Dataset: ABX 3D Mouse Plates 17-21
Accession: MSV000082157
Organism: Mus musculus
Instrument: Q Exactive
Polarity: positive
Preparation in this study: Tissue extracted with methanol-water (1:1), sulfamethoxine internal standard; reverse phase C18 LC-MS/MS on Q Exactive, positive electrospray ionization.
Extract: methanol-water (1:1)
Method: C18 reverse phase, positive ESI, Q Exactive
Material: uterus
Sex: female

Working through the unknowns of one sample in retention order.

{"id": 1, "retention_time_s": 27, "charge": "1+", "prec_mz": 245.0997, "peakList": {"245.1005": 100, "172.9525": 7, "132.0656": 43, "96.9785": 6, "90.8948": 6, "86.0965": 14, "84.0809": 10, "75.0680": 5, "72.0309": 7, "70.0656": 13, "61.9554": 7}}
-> Small ions: 86.0965 C5H12N+, 84.0809 C5H10N+, 70.0656 C4H8N+. Often a marker: 86.0965 (leucine or isoleucine immonium), 84.0809 (lysine or pipecolate immonium), 70.0656 (proline immonium); isomers are possible.

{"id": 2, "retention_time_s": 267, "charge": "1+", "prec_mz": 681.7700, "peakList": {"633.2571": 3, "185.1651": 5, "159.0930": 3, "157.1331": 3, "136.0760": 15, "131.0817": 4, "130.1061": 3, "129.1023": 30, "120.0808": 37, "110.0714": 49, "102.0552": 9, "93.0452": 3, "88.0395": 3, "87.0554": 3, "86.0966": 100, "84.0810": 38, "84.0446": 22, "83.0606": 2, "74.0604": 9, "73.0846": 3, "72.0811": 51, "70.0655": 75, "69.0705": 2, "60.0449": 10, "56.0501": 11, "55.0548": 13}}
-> Small ions: 136.0760 C8H10NO+, 129.1023 C6H13N2O+, 120.0808 C8H10N+, 110.0714 C5H8N3+, 102.0552 C4H8NO2+, 86.0966 C5H12N+, 84.0810 C5H10N+, 84.0446 C4H6NO+, 74.0604 C3H8NO+, 72.0811 C4H10N+, 70.0655 C4H8N+, 60.0449 C2H6NO+. Often a marker: 136.0760 (tyrosine immonium), 120.0808 (phenylalanine immonium), 110.0714 (histidine immonium); isomers are possible.

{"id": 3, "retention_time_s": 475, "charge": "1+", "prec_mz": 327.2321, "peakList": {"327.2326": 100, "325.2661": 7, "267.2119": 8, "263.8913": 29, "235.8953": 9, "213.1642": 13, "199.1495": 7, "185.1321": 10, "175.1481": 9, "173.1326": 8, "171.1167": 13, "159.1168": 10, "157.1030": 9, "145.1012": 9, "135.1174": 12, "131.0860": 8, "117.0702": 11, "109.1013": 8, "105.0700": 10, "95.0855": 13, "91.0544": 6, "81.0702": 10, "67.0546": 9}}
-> Best ion formula, uncertain: C22H31O2+.
Possible structures for C22H30O2 [M+H]+ (probability): CCC=CCCC=CC=CCC=CCC=CC=CC1CCC(=O)O1, p=10% | CC(=O)OCC1(C)CCCC2(C)C3CCc4c(C)ccc(c43)CC12, p=5% | something else, p=85%
Peak assignments: 67.0546 C5H7+ | 81.0702 C6H9+ | 91.0544 C7H7+ | 95.0855 C7H11+ | 105.0700 C8H9+ | 109.1013 C8H13+ | 117.0702 C9H9+ | 131.0860 C10H11+ (loss of C12H20O2) | 135.1174 C10H15+ (loss of C12H16O2) | 145.1012 C11H13+ (loss of C11H18O2) | 159.1168 C12H15+ (loss of C10H16O2) | 171.1167 C13H15+ (loss of C9H16O2) | 173.1326 C13H17+ (loss of C9H14O2) | 175.1481 C13H19+ (loss of C9H12O2) | 185.1321 C14H17+ (loss of C8H14O2) | 213.1642 C16H21+ (loss of C6H10O2) | 327.2326 C22H31O2+ precursor

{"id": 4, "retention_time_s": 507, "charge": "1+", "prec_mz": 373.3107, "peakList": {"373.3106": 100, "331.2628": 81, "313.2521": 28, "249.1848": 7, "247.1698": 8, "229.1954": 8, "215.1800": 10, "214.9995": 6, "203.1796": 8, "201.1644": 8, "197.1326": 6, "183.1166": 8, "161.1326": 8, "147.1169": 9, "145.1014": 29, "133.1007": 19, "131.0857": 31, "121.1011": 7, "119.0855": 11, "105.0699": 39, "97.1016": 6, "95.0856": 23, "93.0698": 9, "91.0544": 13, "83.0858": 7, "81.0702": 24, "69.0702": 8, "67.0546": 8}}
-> Best ion formula, uncertain: C25H41O2+.
Peak assignments: 67.0546 C5H7+ | 69.0702 C5H9+ | 81.0702 C6H9+ | 83.0858 C6H11+ | 91.0544 C7H7+ | 93.0698 C7H9+ | 95.0856 C7H11+ | 97.1016 C7H13+ | 105.0699 C8H9+ | 119.0855 C9H11+ | 121.1011 C9H13+ | 131.0857 C10H11+ | 133.1007 C10H13+ | 145.1014 C11H13+ | 147.1169 C11H15+ | 161.1326 C12H17+ | 183.1166 C14H15+ (loss of C11H26O2) | 197.1326 C15H17+ (loss of C10H24O2) | 201.1644 C15H21+ (loss of C10H20O2) | 203.1796 C15H23+ (loss of C10H18O2) | 215.1800 C16H23+ (loss of C9H18O2) | 229.1954 C17H25+ (loss of C8H16O2) | 247.1698 C16H23O2+ (loss of C9H18) | 249.1848 C16H25O2+ (loss of C9H16) | 313.2521 C22H33O+ (loss of C3H8O) | 331.2628 C22H35O2+ (loss of C3H6) | 373.3106 C25H41O2+ precursor

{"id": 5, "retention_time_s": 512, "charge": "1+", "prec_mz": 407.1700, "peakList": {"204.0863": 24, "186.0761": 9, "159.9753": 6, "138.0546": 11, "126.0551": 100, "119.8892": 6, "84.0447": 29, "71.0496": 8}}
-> Small ions: 138.0546 C7H8NO2+, 126.0551 C6H8NO2+, 84.0447 C4H6NO+, 71.0496 C4H7O+. Often a marker: 84.0447 (glutamate or glutamine fragment); isomers are possible.
